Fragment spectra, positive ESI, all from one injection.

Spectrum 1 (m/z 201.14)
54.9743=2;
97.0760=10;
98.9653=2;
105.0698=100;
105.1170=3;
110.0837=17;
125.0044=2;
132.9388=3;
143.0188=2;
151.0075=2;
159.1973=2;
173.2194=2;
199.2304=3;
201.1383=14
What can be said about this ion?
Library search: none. No confident formula. Small ions: 105.0698 C8H9+, 97.0760 C5H9N2+. It comes off at 14.4 min.

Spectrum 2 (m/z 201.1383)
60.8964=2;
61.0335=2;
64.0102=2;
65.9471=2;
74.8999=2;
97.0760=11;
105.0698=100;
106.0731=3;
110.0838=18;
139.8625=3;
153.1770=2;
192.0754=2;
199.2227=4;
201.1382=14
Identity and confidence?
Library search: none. No confident formula. Small ions: 105.0698 C8H9+, 97.0760 C5H9N2+. It comes off at 14.4 min.

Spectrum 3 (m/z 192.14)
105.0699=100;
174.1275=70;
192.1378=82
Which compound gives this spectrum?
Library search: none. No confident formula. Small ions: 174.1275 C12H16N+, 105.0699 C8H9+. It comes off at 13.9 min.

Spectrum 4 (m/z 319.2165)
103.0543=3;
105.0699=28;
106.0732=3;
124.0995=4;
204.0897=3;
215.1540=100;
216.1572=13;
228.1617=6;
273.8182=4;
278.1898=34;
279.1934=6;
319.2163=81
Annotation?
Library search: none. No confident formula. Small ions: 105.0699 C8H9+. It comes off at 15.6 min.

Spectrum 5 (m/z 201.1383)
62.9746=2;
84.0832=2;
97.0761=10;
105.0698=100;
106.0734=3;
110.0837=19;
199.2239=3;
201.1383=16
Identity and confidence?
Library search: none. No confident formula. Small ions: 105.0698 C8H9+, 97.0761 C5H9N2+. It comes off at 14.3 min.

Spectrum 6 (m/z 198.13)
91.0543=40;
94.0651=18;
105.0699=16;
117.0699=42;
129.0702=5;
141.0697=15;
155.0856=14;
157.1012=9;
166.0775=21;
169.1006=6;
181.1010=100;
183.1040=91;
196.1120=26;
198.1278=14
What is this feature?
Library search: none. No confident formula. Small ions: 129.0702 C10H9+, 94.0651 C6H8N+. It comes off at 16.4 min.

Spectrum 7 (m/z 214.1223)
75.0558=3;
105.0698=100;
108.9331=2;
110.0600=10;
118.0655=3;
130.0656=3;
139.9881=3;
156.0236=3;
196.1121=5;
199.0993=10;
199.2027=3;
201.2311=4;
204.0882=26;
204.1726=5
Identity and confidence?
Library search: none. No confident formula. Small ions: 110.0600 C6H8NO+, 105.0698 C8H9+. It comes off at 16.2 min.

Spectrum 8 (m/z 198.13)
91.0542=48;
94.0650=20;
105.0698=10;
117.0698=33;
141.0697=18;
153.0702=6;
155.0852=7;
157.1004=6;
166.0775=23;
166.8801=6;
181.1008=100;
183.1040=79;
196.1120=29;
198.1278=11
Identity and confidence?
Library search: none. No confident formula. Small ions: 153.0702 C12H9+, 94.0650 C6H8N+. It comes off at 16.2 min.

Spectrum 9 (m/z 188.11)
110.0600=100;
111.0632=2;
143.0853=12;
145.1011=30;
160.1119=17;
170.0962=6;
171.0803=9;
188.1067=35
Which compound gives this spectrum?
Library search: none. No confident formula. It comes off at 16.5 min.

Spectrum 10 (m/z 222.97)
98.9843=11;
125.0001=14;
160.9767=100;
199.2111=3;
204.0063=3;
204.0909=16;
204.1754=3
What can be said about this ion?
Probably not a sample metabolite as such: calcium adduct ion, CaC8H6NO2Cl+. It comes off at 16.0 min.

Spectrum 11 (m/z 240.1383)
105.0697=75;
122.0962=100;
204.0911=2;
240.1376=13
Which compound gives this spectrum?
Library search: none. No confident formula. Small ions: 122.0962 C8H12N+, 105.0697 C8H9+. It comes off at 15.7 min.

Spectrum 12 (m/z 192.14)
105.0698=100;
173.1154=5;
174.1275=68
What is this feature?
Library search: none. No confident formula. Small ions: 174.1275 C12H16N+, 105.0698 C8H9+. It comes off at 15.2 min.

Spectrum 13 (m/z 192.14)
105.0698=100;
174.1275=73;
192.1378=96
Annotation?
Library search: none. No confident formula. Small ions: 174.1275 C12H16N+, 105.0698 C8H9+. It comes off at 13.9 min.

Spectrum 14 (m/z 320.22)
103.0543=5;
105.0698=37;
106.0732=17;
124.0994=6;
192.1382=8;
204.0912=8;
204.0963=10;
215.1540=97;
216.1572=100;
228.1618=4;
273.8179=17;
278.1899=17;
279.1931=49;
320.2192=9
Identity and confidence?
Tentative composition C22H27N2+. What was isolated is the M+1 isotope of that ion. It comes off at 14.7 min.

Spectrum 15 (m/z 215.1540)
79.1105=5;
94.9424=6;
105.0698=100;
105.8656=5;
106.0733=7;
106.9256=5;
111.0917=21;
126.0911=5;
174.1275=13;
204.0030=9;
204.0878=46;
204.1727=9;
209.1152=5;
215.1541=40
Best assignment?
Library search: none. No confident formula. Small ions: 174.1275 C12H16N+, 111.0917 C6H11N2+, 105.0698 C8H9+. It comes off at 15.6 min.

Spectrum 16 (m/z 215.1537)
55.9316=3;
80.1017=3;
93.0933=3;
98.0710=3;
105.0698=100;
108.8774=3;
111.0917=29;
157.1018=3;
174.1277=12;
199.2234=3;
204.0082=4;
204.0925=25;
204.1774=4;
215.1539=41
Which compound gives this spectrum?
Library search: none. No confident formula. Small ions: 174.1277 C12H16N+, 111.0917 C6H11N2+, 105.0698 C8H9+. It comes off at 14.8 min.

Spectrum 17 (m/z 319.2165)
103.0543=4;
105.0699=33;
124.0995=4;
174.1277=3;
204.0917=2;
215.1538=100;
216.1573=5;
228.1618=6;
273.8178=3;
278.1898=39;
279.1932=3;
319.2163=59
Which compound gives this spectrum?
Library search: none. No confident formula. Small ions: 105.0699 C8H9+. It comes off at 14.8 min.

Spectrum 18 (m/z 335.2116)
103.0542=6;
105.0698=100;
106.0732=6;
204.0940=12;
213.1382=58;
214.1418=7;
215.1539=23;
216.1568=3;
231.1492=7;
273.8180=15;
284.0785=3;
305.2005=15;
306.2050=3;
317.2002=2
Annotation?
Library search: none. No confident formula. Small ions: 105.0698 C8H9+, 103.0542 C8H7+. It comes off at 14.0 min.

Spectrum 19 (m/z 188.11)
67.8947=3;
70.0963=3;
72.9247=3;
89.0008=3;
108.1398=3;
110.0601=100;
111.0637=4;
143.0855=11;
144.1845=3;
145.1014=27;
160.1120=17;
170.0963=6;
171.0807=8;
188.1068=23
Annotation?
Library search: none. No confident formula. It comes off at 16.5 min.

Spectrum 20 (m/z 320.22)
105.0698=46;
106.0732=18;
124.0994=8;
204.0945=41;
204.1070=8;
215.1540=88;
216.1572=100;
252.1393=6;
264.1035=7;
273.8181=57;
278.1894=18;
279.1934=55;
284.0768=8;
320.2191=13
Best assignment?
Tentative composition C22H27N2+. What was isolated is the M+1 isotope of that ion. It comes off at 15.3 min.

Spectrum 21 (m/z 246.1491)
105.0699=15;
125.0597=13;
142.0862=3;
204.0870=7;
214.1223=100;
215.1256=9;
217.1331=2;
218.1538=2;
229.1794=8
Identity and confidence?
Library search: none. No confident formula. Small ions: 125.0597 C7H9O2+, 105.0699 C8H9+. It comes off at 16.3 min.

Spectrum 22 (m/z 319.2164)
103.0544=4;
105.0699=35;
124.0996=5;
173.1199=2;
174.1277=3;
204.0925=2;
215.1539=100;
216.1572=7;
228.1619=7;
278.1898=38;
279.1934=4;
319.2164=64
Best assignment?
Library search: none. No confident formula. Small ions: 105.0699 C8H9+. It comes off at 14.9 min.

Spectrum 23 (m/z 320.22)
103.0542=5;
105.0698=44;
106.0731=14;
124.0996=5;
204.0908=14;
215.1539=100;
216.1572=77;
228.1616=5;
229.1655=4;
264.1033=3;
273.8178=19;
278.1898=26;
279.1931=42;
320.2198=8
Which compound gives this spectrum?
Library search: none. No confident formula. Small ions: 105.0698 C8H9+, 103.0542 C8H7+. It comes off at 14.8 min.

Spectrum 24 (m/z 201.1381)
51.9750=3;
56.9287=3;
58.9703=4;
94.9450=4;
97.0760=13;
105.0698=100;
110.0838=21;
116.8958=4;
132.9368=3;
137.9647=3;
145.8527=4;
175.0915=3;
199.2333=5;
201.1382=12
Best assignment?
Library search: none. No confident formula. Small ions: 105.0698 C8H9+, 97.0760 C5H9N2+. It comes off at 14.2 min.

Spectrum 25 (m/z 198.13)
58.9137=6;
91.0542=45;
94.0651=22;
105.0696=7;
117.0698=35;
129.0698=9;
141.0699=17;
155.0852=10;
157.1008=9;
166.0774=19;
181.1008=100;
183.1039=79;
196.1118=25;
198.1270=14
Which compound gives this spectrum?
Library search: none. No confident formula. Small ions: 94.0651 C6H8N+. It comes off at 16.5 min.

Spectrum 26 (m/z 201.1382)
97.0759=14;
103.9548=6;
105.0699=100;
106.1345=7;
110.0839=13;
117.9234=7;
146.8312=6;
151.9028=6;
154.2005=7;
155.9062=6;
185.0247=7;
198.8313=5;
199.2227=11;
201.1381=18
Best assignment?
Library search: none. No confident formula. Small ions: 105.0699 C8H9+, 97.0759 C5H9N2+. It comes off at 14.1 min.

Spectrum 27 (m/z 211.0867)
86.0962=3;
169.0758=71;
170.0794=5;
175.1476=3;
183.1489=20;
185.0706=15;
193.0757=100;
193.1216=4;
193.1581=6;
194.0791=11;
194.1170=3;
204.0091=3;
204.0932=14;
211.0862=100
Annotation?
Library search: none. No confident formula. It comes off at 15.0 min.

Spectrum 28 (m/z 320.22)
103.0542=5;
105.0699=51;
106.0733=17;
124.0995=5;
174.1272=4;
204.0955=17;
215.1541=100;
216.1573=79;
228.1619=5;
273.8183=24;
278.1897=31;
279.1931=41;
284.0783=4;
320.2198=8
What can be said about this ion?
Tentative composition C22H27N2+. What was isolated is the M+1 isotope of that ion. It comes off at 14.8 min.

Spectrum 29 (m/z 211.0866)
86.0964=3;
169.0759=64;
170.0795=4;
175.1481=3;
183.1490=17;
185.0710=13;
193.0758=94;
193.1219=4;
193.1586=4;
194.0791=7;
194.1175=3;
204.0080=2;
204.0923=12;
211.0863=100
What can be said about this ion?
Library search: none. No confident formula. It comes off at 15.1 min.

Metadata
Organism listed for the study: Bacteria
MS platform: LTQ Orbitrap
Sample metadata: method: LTQ Orbitrap positive mode; strain: isolate KP121; medium: ISP-2 broth with sea salt; material: fermentation extract (cells and resin, ethyl acetate)
Project: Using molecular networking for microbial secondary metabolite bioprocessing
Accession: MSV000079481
